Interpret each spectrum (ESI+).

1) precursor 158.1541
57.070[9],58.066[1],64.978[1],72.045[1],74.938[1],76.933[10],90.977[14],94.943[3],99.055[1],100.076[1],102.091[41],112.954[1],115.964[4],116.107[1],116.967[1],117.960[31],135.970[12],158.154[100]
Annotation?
C9H20NO+; most likely C9H19NO as [M+H]+. No structure assigned. Observed at 9.6 min.

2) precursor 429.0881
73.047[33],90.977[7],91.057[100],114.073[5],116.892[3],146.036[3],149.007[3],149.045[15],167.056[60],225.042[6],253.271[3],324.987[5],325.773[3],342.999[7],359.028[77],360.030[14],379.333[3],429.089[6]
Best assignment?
Reads as siloxane background ion. Observed at 9.6 min.

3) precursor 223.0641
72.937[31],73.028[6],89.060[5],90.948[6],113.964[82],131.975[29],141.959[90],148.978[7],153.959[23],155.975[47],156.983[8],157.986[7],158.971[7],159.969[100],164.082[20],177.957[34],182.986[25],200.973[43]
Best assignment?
Reads as inorganic or metal-containing ion. Observed at 9.6 min.

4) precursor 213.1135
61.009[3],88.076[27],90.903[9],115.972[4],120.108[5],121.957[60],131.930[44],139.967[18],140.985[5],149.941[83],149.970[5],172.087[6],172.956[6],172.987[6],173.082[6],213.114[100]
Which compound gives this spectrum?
Reads as inorganic or metal-containing ion. A better scan would help confirm this. Observed at 9.6 min.

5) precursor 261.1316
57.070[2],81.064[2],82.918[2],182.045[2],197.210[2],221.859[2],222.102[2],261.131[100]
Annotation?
The ion is C10H22NaO6+. Another ion of the same compound would help confirm this. Observed at 9.6 min.

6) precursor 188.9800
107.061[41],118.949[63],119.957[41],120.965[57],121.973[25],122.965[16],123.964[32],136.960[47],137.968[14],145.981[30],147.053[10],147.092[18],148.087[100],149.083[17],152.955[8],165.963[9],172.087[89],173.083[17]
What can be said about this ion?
Reads as inorganic or metal-containing ion. A better scan would help confirm this. Observed at 9.6 min.

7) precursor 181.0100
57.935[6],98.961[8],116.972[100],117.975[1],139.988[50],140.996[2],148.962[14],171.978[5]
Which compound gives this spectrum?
Reads as inorganic or metal-containing ion. Observed at 9.6 min.

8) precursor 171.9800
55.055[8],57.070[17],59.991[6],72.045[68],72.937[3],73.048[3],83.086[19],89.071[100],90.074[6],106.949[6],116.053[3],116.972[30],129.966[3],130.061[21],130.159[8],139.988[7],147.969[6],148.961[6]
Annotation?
Not annotated. Observed at 9.6 min.

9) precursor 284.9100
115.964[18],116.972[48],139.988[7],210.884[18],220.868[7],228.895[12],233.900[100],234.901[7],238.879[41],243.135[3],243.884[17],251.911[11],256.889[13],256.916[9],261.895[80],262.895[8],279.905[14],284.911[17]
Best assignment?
Reads as inorganic or metal-containing ion. Observed at 9.7 min.

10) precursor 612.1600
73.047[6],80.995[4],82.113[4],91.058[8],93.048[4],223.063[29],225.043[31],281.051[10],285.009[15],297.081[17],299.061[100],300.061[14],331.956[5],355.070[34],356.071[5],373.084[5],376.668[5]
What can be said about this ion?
Reads as siloxane background ion. Observed at 9.7 min.

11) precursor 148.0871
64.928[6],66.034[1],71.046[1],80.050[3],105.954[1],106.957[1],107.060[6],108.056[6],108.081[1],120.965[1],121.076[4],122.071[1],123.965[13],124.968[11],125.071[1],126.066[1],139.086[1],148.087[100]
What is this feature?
Best ion formula, uncertain: C8H10N3+. Observed at 9.7 min.

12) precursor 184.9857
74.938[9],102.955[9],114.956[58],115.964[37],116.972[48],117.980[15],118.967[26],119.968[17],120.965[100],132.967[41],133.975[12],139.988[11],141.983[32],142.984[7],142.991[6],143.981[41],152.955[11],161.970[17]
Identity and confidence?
Reads as inorganic or metal-containing ion. Observed at 9.7 min.

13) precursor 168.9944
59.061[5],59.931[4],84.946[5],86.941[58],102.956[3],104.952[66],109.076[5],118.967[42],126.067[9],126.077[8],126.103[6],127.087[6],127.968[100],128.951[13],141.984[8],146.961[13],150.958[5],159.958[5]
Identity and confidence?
Reads as inorganic or metal-containing ion. Observed at 9.7 min.

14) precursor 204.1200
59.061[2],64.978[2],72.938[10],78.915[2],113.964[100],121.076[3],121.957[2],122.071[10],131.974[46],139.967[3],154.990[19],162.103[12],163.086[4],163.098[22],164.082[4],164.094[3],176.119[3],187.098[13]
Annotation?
Not annotated. Observed at 9.8 min.

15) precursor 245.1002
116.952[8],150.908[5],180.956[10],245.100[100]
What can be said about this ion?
Best ion formula, uncertain: C9H18NaO6+. Another ion of the same compound would help confirm this. Observed at 9.8 min.

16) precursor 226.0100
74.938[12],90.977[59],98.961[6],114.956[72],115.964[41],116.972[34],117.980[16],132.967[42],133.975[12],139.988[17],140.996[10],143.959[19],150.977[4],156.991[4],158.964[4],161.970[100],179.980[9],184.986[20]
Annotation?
Reads as inorganic or metal-containing ion. Observed at 9.8 min.

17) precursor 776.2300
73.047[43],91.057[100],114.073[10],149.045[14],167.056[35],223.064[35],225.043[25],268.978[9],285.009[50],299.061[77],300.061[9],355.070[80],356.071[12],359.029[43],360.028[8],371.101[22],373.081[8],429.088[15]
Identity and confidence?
Reads as siloxane background ion. Observed at 9.8 min.

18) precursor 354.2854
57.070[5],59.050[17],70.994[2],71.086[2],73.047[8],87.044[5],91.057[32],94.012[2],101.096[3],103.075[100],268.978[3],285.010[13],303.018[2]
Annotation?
C17H40NO6+; most likely C17H36O6 as [M+NH4]+. No structure assigned. Class: Organooxygen compounds. Observed at 9.9 min.
Chance of each structure for C17H36O6 [M+NH4]+: 0.21 CCCCOCCOCCOCOCCOCCOCCCC | 0.07 CCCCCCOCCOCCOCCOCCOCCOC | 0.72 other
Peaks: 57.070 = C4H9+ | 59.050 = C3H7O+ | 87.044 = C4H7O2+ | 103.075 = C5H11O2+

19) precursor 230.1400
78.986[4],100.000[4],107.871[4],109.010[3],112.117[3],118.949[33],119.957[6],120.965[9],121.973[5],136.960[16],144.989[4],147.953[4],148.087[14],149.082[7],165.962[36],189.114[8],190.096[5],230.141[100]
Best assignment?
Best ion formula, uncertain: C12H16N5+. Another ion of the same compound would help confirm this. Observed at 9.9 min.

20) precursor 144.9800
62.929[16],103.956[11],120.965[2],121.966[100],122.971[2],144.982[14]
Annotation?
Reads as inorganic or metal-containing ion. A better scan would help confirm this. Observed at 9.9 min.

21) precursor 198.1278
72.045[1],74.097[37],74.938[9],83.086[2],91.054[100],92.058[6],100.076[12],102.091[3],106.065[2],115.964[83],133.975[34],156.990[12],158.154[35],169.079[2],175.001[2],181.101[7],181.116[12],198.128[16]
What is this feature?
The ion is C14H16N+. Some main peaks are unassigned, so the spectrum may be mixed. Observed at 9.9 min.

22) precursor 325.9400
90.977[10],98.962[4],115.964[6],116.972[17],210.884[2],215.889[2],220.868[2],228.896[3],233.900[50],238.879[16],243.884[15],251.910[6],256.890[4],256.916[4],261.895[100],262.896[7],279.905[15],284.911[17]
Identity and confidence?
Reads as inorganic or metal-containing ion. Observed at 9.9 min.

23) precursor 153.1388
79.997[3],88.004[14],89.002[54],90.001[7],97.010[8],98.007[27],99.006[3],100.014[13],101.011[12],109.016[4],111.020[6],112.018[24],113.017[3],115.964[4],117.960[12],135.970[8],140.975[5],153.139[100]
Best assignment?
The ion is C9H17N2+. Another ion of the same compound would help confirm this. Some main peaks are unassigned, so the spectrum may be mixed. Observed at 9.9 min.

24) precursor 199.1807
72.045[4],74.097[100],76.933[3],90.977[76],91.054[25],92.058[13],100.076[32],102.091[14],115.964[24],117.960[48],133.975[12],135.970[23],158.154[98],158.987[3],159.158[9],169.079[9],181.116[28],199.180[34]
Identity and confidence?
Best ion formula, uncertain: C11H23N2O+. Observed at 9.9 min.
Peaks: 72.045 = C3H6NO+ | 74.097 = C4H12N+ | 91.054 = C7H7+ | 100.076 = C5H10NO+ | 102.091 = C5H12NO+ | 158.154 = C9H20NO+ | 199.180 = C11H23N2O+ precursor

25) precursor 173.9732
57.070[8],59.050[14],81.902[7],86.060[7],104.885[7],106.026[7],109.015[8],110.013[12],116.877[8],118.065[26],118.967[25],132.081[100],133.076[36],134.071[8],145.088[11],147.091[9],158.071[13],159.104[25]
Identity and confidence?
Unknown. Observed at 9.9 min.

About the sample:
Source given for the study: food fermentation metagenome
Instrument: Q Exactive
Preparation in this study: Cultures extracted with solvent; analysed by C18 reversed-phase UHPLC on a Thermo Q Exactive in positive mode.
Method: C18 RP-UHPLC positive, Q Exactive
Title: cheese cultures - Jan 2018
Repository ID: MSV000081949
